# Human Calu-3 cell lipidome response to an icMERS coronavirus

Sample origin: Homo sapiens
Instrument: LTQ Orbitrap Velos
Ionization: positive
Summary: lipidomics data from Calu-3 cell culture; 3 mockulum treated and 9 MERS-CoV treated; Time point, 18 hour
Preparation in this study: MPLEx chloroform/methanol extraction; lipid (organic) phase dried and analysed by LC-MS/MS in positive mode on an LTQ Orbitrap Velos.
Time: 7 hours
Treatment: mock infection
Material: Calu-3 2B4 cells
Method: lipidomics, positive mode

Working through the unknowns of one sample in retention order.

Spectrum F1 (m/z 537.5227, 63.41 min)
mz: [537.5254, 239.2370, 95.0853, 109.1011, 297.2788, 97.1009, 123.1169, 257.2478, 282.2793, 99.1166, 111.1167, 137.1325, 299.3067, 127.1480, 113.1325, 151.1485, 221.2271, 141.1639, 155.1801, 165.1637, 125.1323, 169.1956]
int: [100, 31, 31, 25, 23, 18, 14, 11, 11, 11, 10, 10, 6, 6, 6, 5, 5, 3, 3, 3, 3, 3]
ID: Tentative composition C35H69O3+. Another ion of the same compound would help confirm this.
Peak assignments: 95.0853 C7H11+; 97.1009 C7H13+; 99.1166 C7H15+; 109.1011 C8H13+; 111.1167 C8H15+; 113.1325 C8H17+; 123.1169 C9H15+; 125.1323 C9H17+; 127.1480 C9H19+; 137.1325 C10H17+; 141.1639 C10H21+; 151.1485 C11H19+; 155.1801 C11H23+; 165.1637 C12H21+; 169.1956 C12H25+; 221.2271 C16H29+; 239.2370 C16H31O+; 257.2478 C16H33O2+; 297.2788 C19H37O2+; 537.5254 precursor

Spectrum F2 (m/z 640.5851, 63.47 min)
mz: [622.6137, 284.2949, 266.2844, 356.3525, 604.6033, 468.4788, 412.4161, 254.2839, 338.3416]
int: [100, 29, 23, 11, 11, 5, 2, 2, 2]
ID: Composition C39H78NO5+; not identified further. Some main peaks are unassigned, so the spectrum may be mixed.

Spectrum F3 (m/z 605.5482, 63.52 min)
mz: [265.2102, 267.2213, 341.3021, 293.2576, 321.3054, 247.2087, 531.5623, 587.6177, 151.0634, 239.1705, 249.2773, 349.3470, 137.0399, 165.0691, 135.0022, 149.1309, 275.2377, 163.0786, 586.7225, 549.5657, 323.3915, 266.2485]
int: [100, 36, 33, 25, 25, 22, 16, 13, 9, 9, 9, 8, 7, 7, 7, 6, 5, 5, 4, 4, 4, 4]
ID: Tentative composition C39H73O4+.

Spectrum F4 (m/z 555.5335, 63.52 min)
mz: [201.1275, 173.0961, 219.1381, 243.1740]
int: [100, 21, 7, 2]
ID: Tentative composition C35H71O4+. A better scan would help confirm this.

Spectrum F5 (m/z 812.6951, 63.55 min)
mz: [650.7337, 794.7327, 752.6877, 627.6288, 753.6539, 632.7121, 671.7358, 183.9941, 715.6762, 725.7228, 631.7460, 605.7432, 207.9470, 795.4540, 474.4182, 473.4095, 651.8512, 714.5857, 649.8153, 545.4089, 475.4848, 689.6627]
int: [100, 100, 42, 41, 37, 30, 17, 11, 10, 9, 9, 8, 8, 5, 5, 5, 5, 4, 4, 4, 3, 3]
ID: Composition C48H94NO8+; not identified further. A better scan would help confirm this.

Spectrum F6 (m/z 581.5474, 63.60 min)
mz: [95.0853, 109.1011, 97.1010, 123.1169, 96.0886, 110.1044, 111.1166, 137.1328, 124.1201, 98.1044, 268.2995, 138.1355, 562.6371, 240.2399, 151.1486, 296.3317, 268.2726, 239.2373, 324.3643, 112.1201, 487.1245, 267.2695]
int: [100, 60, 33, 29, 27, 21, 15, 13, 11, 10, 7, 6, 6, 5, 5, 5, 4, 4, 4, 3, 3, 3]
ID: Formula candidates: C37H73O4+ (55% of fragment height). The first would be C37H72O4 as [M+H]+. If C37H73O4+: fragment formulas: 151.1486 C11H19+, 137.1328 C10H17+, 123.1169 C9H15+, 111.1166 C8H15+, 109.1011 C8H13+, 97.1010 C7H13+, 95.0853 C7H11+.

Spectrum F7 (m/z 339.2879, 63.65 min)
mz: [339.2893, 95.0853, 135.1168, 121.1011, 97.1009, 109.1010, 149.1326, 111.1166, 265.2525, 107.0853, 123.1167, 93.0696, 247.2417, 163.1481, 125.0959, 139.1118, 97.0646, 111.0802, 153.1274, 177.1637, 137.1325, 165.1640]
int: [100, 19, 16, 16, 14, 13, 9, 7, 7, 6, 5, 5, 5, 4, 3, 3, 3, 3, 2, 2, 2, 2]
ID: C21H39O3+; most likely C21H40O4 as [M+H-H2O]+. No structure assigned.
Peak assignments: 93.0696 C7H9+; 95.0853 C7H11+; 97.0646 C6H9O+; 97.1009 C7H13+; 107.0853 C8H11+; 109.1010 C8H13+; 111.0802 C7H11O+; 111.1166 C8H15+; 121.1011 C9H13+; 123.1167 C9H15+; 125.0959 C8H13O+; 135.1168 C10H15+; 137.1325 C10H17+; 139.1118 C9H15O+; 149.1326 C11H17+ (loss of C10H22O3); 153.1274 C10H17O+ (loss of C11H22O2); 163.1481 C12H19+ (loss of C9H20O3); 165.1640 C12H21+ (loss of C9H18O3); 177.1637 C13H21+ (loss of C8H18O3); 247.2417 C18H31+ (loss of C3H8O3); 265.2525 C18H33O+ (loss of C3H6O2); 339.2893 precursor

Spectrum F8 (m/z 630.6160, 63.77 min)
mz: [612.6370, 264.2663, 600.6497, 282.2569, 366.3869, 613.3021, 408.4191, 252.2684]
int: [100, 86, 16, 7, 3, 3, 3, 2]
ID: Tentative composition C42H80NO2+. Some main peaks are unassigned, so the spectrum may be mixed.

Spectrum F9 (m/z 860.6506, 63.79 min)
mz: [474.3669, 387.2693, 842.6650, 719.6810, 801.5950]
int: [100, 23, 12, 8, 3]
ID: Composition C51H91NO7P+; not identified further. A better scan would help confirm this.

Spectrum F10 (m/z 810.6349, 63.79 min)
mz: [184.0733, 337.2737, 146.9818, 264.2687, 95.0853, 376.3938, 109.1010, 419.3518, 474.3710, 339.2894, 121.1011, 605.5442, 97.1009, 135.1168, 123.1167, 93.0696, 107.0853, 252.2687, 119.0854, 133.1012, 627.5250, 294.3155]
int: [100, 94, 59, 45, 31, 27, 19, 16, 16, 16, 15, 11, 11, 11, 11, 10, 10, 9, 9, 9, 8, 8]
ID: Tentative composition C47H89NO7P+.
Peak assignments: 93.0696 C7H9+; 95.0853 C7H11+; 97.1009 C7H13+; 107.0853 C8H11+; 109.1010 C8H13+; 119.0854 C9H11+; 121.1011 C9H13+; 123.1167 C9H15+; 133.1012 C10H13+; 135.1168 C10H15+; 184.0733 C5H15NO4P+; 252.2687 C17H34N+; 264.2687 C18H34N+; 294.3155 C20H40N+; 337.2737 C21H37O3+; 339.2894 C21H39O3+; 376.3938 C26H50N+; 419.3518 C27H47O3+; 474.3710 C26H53NO4P+

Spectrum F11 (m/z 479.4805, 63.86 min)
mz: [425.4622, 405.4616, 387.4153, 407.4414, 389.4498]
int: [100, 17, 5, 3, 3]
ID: Tentative composition C32H63O2+. A better scan would help confirm this. Some main peaks are unassigned, so the spectrum may be mixed.

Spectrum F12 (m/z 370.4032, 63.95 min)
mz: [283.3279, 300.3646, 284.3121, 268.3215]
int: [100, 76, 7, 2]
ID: Composition C24H52NO+; not identified further. A better scan would help confirm this. Some main peaks are unassigned, so the spectrum may be mixed.

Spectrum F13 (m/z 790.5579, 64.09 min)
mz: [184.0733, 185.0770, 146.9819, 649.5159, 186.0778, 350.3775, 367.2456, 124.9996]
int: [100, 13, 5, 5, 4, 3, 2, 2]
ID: C42H81NO10P+; most likely C42H80NO10P as [M+H]+. No structure assigned. Class: Glycerophospholipids. A better scan would help confirm this.
Peak assignments: 184.0733 C5H15NO4P+; 649.5159 C36H74O7P+ (loss of C6H7NO3)

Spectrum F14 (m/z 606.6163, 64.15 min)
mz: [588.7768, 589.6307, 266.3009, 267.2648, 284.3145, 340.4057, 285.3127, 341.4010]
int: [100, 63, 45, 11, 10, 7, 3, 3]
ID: Composition C40H80NO2+; not identified further. A better scan would help confirm this. Some main peaks are unassigned, so the spectrum may be mixed.

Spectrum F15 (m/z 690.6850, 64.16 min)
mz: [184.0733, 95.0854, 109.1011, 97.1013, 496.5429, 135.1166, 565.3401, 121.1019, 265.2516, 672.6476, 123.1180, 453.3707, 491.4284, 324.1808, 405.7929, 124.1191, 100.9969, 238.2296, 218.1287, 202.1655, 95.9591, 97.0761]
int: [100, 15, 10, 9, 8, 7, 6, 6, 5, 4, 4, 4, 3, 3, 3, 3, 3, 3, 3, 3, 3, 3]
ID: Low-mass fragments fit 135.1166 C10H15+, 109.1011 C8H13+, 97.1013 C7H13+, 95.0854 C7H11+.

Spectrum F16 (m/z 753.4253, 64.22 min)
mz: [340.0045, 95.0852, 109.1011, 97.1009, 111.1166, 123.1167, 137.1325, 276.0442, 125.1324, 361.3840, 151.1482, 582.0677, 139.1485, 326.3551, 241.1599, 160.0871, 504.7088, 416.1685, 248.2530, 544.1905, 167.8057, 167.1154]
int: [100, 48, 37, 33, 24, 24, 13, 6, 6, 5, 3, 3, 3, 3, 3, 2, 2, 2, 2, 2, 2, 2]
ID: Low-mass fragments fit 137.1325 C10H17+, 125.1324 C9H17+, 123.1167 C9H15+, 111.1166 C8H15+, 109.1011 C8H13+, 97.1009 C7H13+, 95.0852 C7H11+.

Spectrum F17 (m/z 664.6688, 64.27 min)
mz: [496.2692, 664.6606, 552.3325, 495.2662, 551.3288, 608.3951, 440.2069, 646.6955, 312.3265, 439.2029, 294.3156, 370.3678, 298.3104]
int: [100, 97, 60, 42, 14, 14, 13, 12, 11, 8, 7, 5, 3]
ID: Reads as inorganic or metal-containing ion. A better scan would help confirm this.

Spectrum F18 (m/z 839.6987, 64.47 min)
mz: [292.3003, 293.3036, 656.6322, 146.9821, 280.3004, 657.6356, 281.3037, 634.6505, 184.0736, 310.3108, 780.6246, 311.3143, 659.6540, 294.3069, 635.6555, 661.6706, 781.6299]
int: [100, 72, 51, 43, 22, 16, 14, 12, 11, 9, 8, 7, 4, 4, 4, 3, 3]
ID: Tentatively the lipid SM 42:0;O2 (C47H97N2O6P, [M+Na]+).
Peak assignments: 146.9821 C2H5NaO4P+; 280.3004 C19H38N+; 292.3003 C20H38N+; 310.3108 C20H40NO+; 634.6505 C42H84NO2+; 780.6246 C44H88NNaO6P+ (loss of C3H9N)

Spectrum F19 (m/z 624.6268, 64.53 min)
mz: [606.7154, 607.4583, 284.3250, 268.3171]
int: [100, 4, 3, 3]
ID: Composition C40H82NO3+; not identified further. A better scan would help confirm this. Some main peaks are unassigned, so the spectrum may be mixed.

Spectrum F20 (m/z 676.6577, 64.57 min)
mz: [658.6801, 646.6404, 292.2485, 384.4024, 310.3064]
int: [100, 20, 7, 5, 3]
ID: Reads as inorganic or metal-containing ion.

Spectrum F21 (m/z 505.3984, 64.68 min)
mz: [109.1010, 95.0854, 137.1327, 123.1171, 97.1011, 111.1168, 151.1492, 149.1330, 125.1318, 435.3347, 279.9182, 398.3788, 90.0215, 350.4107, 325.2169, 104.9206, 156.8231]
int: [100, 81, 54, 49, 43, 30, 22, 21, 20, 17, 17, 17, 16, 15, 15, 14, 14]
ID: Tentative composition C30H53N2O4+. A better scan would help confirm this.
Peak assignments: 95.0854 C7H11+; 97.1011 C7H13+; 109.1010 C8H13+; 111.1168 C8H15+; 123.1171 C9H15+; 125.1318 C9H17+; 137.1327 C10H17+; 149.1330 C11H17+; 151.1492 C11H19+; 398.3788 C28H48N+ (loss of C2H5NO4); 435.3347 C26H45NO4+•

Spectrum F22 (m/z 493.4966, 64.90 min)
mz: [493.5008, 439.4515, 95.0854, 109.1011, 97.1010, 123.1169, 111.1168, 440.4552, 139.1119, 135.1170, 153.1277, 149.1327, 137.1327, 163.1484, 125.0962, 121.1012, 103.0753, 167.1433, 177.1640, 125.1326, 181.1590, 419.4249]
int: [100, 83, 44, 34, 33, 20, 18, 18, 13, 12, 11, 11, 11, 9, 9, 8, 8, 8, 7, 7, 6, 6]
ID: Tentative composition C33H65O2+. A better scan would help confirm this.
Peak assignments: 95.0854 C7H11+; 97.1010 C7H13+; 103.0753 C5H11O2+; 109.1011 C8H13+; 111.1168 C8H15+; 121.1012 C9H13+; 123.1169 C9H15+; 125.0962 C8H13O+; 125.1326 C9H17+; 135.1170 C10H15+; 137.1327 C10H17+; 139.1119 C9H15O+; 149.1327 C11H17+; 153.1277 C10H17O+; 163.1484 C12H19+; 167.1433 C11H19O+; 177.1640 C13H21+; 181.1590 C12H21O+; 419.4249 C29H55O+ (loss of C4H10O); 439.4515 C29H59O2+ (loss of C4H6); 493.5008 precursor
